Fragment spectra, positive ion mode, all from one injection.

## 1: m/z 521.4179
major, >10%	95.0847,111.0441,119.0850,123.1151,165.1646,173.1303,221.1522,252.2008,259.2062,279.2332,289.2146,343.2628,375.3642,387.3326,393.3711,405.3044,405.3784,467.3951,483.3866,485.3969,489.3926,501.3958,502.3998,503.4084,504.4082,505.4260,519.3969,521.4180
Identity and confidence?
Ion formula probably C32H57O5+. This scan alone may not settle the call. Eluted at 5.4 min.

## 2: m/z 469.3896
major, >10%	85.0278 [C4H5O2+],103.0371,291.2333,292.2365,309.2427 [C19H33O3+],349.3503,367.3596,397.3474 [C28H45O+ (H8O4 lost)],415.3565 [C28H47O2+ (3 H2O lost)],416.3621,433.3689 [C28H49O3+ (2 H2O lost)],434.3723,451.3827
minor, <10%	81.0687,97.0999,161.1292,167.1446,171.1399,191.1801 [C14H23+],193.1573 [C13H21O+],245.2268 [C18H29+],263.2401,368.3591,379.3379 [C28H43+ (H10O5 lost)],398.3479,405.3752,406.3755,417.3626
Which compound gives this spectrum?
Ion formula probably C28H53O5+. Estimated probability 0.74. Eluted at 5.4 min.

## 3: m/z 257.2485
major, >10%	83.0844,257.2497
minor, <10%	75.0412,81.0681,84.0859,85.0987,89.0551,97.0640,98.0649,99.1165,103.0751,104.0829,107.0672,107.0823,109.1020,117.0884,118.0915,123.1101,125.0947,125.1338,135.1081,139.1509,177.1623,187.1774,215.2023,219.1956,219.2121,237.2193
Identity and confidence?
Small ions: 99.1165 C7H15+. Eluted at 5.4 min.

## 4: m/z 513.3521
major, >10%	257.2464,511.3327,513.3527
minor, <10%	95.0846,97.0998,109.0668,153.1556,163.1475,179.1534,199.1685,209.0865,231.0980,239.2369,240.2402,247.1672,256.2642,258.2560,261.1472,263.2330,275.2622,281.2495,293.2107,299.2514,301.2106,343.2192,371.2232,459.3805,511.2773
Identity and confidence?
Small ions: 163.1475 C12H19+, 95.0846 C7H11+. Eluted at 5.4 min.

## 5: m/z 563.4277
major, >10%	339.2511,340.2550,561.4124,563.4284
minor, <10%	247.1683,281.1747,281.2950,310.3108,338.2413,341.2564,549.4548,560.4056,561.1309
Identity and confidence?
Ion C32H60NaO6+, likely [M+Na]+ of C32H60O6; structure open. Eluted at 5.4 min.

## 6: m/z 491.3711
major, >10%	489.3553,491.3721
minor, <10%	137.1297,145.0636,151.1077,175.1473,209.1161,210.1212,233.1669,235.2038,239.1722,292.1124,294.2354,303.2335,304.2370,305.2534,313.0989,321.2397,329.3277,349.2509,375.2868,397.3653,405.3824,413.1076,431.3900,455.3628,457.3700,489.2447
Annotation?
Ion formula probably C30H51O5+. This scan alone may not settle the call. Eluted at 5.4 min.

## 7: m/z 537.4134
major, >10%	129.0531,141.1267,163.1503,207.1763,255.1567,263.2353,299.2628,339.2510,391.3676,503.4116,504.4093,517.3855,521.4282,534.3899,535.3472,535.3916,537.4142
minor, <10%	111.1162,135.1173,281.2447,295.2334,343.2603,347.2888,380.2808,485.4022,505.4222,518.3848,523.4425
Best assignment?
Composition C30H58NaO6+; not identified further. Another ion of the same compound would help confirm this. Eluted at 5.5 min.

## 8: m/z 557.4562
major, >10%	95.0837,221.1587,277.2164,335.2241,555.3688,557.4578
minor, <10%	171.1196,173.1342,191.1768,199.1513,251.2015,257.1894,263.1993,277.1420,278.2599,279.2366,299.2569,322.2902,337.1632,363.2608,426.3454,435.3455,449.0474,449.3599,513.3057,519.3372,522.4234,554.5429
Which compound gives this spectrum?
Ion formula probably C36H61O4+. This scan alone may not settle the call. Eluted at 5.5 min.

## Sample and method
Organism: Homo sapiens
Instrument: maXis
Preparation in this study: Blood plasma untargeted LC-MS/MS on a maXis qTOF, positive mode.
Method: LC-MS/MS positive mode maXis
Clinical group: before antibiotics
Treatment: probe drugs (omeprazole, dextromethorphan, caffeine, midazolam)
Time: 300 min after dosing
Material: blood plasma
Study: INN - Drug Metabolism Blood
Keywords: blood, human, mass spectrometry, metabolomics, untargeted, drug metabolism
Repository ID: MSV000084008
